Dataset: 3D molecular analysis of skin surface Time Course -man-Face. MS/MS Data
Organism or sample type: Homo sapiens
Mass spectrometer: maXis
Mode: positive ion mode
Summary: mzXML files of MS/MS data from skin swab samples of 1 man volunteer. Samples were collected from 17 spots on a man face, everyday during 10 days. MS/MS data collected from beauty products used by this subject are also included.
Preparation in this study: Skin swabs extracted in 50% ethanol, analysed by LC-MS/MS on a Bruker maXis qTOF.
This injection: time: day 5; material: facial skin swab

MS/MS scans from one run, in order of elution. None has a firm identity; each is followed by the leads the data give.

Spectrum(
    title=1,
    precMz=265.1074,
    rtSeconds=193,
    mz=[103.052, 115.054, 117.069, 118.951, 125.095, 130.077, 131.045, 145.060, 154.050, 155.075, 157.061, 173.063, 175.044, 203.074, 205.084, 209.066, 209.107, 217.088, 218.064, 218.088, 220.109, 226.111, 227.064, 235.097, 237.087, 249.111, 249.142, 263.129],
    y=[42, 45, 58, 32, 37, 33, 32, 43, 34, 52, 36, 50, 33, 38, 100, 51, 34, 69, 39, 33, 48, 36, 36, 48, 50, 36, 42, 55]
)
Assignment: Ion formula probably C14H17O5+. Much of the strong signal is not assigned to this ion.

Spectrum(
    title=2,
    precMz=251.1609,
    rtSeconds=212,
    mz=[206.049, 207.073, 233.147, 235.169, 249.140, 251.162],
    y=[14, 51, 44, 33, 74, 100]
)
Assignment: Ion formula probably C13H24NaO3+.

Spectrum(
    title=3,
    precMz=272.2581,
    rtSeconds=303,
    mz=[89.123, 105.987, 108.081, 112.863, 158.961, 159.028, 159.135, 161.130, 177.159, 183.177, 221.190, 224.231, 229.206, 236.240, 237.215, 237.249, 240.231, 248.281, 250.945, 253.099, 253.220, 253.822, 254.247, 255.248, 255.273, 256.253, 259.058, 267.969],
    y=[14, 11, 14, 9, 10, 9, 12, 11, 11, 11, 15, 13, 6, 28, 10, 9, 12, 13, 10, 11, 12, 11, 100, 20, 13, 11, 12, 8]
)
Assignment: Ion formula C16H34NO2+; adduct and structure open. Much of the strong signal is not assigned to this ion.

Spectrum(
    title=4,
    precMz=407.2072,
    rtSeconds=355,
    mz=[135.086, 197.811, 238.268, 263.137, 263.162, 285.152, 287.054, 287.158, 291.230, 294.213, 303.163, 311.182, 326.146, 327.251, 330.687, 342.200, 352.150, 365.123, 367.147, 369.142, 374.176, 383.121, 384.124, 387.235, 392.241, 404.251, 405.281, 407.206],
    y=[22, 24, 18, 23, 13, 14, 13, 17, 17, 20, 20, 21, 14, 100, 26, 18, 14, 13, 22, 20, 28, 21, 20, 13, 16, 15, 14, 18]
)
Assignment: Ion formula probably C17H36NaO7S+. This scan alone may not settle the call.

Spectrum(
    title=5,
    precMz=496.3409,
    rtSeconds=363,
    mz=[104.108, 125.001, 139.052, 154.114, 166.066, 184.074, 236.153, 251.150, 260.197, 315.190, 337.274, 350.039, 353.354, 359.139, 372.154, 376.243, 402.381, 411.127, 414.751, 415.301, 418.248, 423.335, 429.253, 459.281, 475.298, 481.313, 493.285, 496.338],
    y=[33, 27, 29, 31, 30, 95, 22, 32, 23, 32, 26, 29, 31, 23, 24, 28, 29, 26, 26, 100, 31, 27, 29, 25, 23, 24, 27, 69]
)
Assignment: Ion formula probably C24H51NO7P+.

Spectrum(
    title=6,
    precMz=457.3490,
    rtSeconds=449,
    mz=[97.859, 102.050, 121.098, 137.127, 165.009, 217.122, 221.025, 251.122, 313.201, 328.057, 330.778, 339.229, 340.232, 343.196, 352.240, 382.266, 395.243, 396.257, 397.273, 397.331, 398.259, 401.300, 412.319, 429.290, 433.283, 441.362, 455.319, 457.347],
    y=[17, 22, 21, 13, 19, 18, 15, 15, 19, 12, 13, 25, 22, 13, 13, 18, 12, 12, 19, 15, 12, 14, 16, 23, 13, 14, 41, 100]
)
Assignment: Ion formula probably C24H50NaO6+. This ion alone may not settle the call. Much of the strong signal is not assigned to this ion.

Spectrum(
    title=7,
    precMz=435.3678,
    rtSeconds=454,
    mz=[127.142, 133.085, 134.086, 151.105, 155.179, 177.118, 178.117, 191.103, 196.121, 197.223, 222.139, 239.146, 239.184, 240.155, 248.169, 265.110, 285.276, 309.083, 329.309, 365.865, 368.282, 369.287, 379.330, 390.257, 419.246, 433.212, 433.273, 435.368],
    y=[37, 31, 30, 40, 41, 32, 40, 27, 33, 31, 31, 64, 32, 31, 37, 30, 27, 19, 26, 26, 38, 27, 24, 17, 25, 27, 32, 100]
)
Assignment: Ion formula probably C24H51O6+. This scan alone may not settle the call. Much of the strong signal is not assigned to this ion.

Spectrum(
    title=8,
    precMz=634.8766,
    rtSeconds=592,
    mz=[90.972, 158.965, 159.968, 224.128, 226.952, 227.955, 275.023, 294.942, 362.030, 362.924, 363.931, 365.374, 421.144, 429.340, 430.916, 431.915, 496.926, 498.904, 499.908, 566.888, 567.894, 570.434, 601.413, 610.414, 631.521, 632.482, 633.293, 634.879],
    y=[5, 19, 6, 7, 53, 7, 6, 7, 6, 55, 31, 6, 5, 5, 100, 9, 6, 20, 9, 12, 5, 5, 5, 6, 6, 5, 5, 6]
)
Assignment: Likely inorganic or metal-containing ion. (p = 0.80)
